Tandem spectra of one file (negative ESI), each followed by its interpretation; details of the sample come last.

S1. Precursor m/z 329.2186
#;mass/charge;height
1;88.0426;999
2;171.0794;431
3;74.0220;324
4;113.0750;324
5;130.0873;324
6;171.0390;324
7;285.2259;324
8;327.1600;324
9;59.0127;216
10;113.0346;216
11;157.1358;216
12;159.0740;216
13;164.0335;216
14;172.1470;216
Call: By mass alone: 157.1358 C8H17N2O-, 113.0346 C4H5N2O2-, 59.0127 C2H3O2-. The spectrum may be mixed. RT 6.0 min.

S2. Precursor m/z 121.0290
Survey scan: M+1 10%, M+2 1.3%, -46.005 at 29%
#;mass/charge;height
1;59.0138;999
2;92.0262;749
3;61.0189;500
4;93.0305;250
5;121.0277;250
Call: Tentative composition C7H5O2-. RT 6.1 min.

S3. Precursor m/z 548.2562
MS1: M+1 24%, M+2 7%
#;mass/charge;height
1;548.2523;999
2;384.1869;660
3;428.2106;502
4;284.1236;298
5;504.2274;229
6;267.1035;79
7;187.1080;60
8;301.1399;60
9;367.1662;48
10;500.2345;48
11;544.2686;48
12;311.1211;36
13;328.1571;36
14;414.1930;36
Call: Unknown. RT 6.1 min.

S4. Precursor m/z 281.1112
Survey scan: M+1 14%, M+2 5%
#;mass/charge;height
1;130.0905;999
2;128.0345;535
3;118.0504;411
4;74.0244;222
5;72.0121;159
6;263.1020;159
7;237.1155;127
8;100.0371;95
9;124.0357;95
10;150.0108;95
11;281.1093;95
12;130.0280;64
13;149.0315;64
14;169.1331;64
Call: By mass alone: 118.0504 C4H8NO3-, 74.0244 C2H4NO2-. RT 6.0 min.

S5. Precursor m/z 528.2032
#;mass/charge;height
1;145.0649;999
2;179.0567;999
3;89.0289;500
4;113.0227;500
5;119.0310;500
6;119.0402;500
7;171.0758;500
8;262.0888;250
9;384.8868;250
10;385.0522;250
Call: Not annotated. The spectrum may be mixed. RT 6.1 min.

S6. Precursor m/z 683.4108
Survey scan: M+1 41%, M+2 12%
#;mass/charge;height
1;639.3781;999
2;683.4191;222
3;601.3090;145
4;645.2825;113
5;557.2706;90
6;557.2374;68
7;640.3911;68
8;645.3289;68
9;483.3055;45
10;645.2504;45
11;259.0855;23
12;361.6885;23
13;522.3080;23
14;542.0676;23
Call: Formula candidates: C35H59N2O11- (46% of fragment height). RT 6.0 min.

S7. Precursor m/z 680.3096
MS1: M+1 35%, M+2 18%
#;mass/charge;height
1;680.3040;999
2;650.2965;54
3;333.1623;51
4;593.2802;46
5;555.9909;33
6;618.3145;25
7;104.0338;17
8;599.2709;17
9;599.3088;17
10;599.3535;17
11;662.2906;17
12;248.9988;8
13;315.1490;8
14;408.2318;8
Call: Neutral losses: CH2O to 650.2965. RT 6.0 min.

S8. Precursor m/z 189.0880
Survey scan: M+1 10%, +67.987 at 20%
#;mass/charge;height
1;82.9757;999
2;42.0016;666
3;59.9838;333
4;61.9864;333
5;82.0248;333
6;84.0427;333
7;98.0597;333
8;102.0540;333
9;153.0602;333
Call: Tentative composition C7H13N2O4-. Much of the strong signal is not assigned to this ion. RT 6.0 min.

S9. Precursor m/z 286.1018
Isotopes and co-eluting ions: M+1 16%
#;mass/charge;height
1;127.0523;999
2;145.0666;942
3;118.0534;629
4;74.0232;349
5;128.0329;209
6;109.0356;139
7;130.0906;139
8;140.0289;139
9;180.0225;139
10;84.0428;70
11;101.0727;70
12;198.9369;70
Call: Formula candidates: C12H14F2N3O3- (74% of fragment height). By mass alone: 101.0727 C4H9N2O-. RT 6.1 min.

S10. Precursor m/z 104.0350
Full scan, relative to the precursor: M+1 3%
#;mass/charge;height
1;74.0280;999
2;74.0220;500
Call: Ion formula C3H6NO3-; adduct and structure open. A better scan would help confirm this. RT 6.1 min.

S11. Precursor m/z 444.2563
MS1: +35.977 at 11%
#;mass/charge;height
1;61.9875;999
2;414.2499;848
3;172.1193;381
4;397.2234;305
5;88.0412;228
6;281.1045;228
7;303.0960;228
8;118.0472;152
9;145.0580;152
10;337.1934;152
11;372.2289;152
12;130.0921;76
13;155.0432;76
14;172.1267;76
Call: By mass alone: 172.1193 C6H14N5O-, 88.0412 C3H6NO2-. RT 6.0 min.

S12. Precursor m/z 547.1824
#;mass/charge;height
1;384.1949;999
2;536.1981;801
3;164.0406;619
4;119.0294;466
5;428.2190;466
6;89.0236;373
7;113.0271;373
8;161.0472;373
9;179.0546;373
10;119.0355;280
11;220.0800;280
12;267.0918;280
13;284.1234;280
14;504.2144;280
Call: By mass alone: 89.0236 C3H5O3-. RT 6.0 min.

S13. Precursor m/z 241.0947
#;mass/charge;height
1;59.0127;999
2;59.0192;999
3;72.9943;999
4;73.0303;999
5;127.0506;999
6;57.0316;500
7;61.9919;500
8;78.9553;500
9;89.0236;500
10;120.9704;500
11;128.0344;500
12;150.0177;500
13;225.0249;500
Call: Tentative composition C8H17O8-. A better scan would help confirm this. Much of the strong signal is not assigned to this ion. The spectrum may be mixed. RT 6.0 min.

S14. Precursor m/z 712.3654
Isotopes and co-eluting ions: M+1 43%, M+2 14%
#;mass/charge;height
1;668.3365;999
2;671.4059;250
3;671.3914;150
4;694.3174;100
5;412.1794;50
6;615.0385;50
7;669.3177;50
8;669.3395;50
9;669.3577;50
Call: Formula candidates: C46H50NO6- (50% of fragment height). RT 6.1 min.

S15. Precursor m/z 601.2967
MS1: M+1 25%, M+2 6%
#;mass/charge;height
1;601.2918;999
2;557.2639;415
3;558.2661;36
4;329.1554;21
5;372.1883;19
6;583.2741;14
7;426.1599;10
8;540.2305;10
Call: Formula candidates: C28H45N2O12- (87% of fragment height). RT 6.0 min.

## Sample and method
Source: Homo sapiens
MS platform: ABI Sciex 6600 TripleTOF
Genotype: wild type
Strain: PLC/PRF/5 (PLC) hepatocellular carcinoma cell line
Material: Cultured cells
Sample: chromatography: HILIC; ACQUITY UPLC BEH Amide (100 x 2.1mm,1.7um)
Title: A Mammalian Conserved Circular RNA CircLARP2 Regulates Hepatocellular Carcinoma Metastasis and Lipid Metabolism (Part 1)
